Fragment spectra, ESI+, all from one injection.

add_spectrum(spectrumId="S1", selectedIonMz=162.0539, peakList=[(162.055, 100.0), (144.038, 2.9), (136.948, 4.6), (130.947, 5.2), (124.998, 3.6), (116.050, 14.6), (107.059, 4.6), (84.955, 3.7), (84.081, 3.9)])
The ion is C9H8NO2+. A better scan would help confirm this. Elutes at 140 s.

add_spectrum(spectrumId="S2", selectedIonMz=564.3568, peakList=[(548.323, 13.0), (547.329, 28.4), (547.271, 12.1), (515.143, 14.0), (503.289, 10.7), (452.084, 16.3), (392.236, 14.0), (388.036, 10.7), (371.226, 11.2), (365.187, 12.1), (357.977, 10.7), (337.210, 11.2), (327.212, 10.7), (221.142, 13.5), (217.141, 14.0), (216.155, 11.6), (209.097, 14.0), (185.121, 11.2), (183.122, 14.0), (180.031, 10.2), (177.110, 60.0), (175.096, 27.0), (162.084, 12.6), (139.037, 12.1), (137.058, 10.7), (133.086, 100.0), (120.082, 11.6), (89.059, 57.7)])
[M+NH4]+ of C24H50O13, probably dodecaethylene glycol, OCCOCCOCCOCCOCCOCCOCCOCCOCCOCCOCCOCCO. Elutes at 154 s.

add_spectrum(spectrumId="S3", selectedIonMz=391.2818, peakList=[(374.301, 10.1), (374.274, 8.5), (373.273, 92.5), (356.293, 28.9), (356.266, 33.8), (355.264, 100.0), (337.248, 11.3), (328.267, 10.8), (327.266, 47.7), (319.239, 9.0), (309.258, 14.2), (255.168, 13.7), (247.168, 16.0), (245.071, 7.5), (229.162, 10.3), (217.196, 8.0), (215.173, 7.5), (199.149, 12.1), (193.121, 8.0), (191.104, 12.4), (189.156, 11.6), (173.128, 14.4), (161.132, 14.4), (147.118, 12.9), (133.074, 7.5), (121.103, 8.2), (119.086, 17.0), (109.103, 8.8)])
The ion is C24H39O4+. A better scan would help confirm this. Elutes at 223 s.

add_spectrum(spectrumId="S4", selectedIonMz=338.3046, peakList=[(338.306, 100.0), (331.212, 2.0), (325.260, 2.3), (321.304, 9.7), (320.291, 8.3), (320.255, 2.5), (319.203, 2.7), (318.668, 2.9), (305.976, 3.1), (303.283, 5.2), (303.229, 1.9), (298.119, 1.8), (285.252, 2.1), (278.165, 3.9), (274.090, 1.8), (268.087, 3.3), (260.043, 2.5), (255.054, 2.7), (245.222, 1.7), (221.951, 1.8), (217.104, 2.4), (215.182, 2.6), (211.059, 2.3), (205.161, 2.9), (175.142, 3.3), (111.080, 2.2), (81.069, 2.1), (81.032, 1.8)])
The ion is C21H40NO2+. Elutes at 282 s.

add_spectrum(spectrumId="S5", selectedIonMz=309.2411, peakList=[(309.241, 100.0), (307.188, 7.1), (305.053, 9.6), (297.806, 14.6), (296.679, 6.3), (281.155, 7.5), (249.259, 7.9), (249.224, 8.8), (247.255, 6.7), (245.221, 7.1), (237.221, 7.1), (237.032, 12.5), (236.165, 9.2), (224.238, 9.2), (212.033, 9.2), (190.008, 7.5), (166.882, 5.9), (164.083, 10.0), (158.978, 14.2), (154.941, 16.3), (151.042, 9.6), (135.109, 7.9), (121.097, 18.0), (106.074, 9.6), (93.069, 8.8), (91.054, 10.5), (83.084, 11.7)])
Ion formula probably C19H33O3+. A better scan would help confirm this. Elutes at 283 s.

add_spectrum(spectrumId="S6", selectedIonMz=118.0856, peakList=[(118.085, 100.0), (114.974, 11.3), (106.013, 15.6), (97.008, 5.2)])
Ion formula probably C5H12NO2+. Elutes at 287 s.

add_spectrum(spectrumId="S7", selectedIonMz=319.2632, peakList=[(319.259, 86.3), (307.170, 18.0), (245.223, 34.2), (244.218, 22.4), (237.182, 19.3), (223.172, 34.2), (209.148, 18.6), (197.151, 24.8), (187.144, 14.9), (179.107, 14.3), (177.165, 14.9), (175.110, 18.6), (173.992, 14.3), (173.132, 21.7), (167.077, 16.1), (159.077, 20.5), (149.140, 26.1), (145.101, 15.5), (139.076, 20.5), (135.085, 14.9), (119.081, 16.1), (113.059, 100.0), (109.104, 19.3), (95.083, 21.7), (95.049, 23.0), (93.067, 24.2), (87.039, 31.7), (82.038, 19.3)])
Low-mass fragments fit 173.132 C13H17+, 145.101 C11H13+, 139.076 C8H11O2+, 119.081 C4H11N2O2+. Elutes at 337 s.

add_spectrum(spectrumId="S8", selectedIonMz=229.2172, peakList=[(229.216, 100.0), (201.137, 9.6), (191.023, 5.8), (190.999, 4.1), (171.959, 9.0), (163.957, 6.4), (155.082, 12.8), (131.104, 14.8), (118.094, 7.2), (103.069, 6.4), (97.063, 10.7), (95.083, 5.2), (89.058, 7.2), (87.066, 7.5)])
The ion is C14H29O2+. A better scan would help confirm this. Elutes at 364 s.

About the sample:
Organism or sample type: Homo sapiens
Instrument: maXis
Clinical group: healthy
Method: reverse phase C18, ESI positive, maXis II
Material: feces
Extract: methanol-water (1:1)
Title: twin study
Keywords: fecal, NAFLD, twins
Repository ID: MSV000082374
